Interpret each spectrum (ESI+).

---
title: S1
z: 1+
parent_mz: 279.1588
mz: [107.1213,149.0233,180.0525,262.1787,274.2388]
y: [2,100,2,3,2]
label: [null,"C8H5O3+",null,null,null]
Assignment: Ion C16H23O4+, likely [M+H]+ of C16H22O4; structure open. Likely class: Benzene and substituted derivatives. RT 15.3 min.
Candidates for C16H22O4 [M+H]+, with the chance of each: Dibutyl phthalate, CCCCOC(=O)c1ccccc1C(=O)OCCCC 0.27; Diisobutyl phthalate, CC(C)COC(=O)c1ccccc1C(=O)OCC(C)C 0.09; Octyl hydrogen phthalate, CCCCCCCCOC(=O)c1ccccc1C(=O)O 0.07; not listed 0.57

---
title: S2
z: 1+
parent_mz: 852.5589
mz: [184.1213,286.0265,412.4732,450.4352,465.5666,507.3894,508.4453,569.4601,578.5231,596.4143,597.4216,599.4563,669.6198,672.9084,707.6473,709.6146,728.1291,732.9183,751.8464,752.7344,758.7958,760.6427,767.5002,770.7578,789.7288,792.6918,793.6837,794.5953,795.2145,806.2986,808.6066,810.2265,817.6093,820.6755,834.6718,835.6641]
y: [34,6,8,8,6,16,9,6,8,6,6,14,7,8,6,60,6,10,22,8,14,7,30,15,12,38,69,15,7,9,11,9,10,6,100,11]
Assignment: Ion formula probably C43H83NO13P+. Another ion of the same compound would help confirm this. Much of the strong signal is not assigned to this ion. RT 15.3 min.

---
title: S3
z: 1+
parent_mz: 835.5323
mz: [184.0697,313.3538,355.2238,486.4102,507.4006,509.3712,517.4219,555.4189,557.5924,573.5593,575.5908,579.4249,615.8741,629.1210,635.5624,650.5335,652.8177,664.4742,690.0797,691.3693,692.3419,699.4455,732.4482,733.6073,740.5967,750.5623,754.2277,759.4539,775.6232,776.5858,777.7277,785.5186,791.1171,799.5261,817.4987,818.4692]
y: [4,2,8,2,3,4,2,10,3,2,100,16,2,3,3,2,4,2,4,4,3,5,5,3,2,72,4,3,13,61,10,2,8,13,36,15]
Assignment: Ion formula probably C43H80O13P+. This scan alone may not settle the call. Much of the strong signal is not assigned to this ion. RT 15.3 min.

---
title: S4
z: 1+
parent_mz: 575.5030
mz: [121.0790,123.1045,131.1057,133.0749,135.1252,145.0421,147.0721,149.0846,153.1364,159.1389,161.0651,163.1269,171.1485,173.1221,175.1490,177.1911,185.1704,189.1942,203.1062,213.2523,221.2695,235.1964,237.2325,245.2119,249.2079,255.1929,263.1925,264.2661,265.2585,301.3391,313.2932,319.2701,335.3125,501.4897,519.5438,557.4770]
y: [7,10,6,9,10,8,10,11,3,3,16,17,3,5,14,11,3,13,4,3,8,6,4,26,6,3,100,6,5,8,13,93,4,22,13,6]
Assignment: Ion formula probably C37H67O4+. This scan alone may not settle the call. RT 15.4 min.

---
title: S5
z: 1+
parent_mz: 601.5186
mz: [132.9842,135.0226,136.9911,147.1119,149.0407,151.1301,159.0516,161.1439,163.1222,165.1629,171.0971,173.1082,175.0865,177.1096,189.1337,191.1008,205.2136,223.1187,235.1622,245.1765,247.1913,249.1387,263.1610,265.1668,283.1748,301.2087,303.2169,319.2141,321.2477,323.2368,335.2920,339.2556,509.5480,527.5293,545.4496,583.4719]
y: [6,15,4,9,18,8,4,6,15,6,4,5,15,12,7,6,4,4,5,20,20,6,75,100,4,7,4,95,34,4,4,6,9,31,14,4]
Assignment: Ion formula probably C39H69O4+. This scan alone may not settle the call. Much of the strong signal is not assigned to this ion. RT 15.5 min.

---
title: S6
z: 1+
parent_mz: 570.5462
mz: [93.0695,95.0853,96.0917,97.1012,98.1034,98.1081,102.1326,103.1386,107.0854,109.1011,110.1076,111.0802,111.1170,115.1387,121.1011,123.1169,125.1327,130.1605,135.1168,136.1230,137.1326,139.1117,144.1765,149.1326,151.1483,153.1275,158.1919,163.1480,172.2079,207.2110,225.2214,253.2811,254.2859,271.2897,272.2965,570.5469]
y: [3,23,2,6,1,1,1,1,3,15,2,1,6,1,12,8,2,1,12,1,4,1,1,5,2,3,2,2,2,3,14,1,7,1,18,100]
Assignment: Small ions: 163.1480 C12H19+, 153.1275 C10H17O+, 151.1483 C11H19+, 149.1326 C11H17+, 137.1326 C10H17+, 135.1168 C10H15+, 125.1327 C9H17+, 123.1169 C9H15+, 121.1011 C9H13+, 111.1170 C8H15+, 109.1011 C8H13+, 107.0854 C8H11+, 97.1012 C7H13+, 95.0853 C7H11+, 93.0695 C7H9+. RT 16.1 min.

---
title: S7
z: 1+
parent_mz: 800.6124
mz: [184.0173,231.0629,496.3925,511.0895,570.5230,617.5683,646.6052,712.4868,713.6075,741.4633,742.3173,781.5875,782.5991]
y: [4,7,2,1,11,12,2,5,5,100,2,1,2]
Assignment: Ion formula probably C45H87NO8P+. This scan alone may not settle the call. Much of the strong signal is not assigned to this ion. RT 16.1 min.

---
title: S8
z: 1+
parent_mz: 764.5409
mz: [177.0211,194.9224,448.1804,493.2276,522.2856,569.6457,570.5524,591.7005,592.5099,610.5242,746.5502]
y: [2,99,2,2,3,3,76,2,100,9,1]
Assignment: Ion formula probably C40H79NO10P+. This scan alone may not settle the call. RT 16.2 min.

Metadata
Instrument: LTQ Velos ETD
Run details: method: LC-MS/MS lipidomics positive mode; run type: pooled QC
Data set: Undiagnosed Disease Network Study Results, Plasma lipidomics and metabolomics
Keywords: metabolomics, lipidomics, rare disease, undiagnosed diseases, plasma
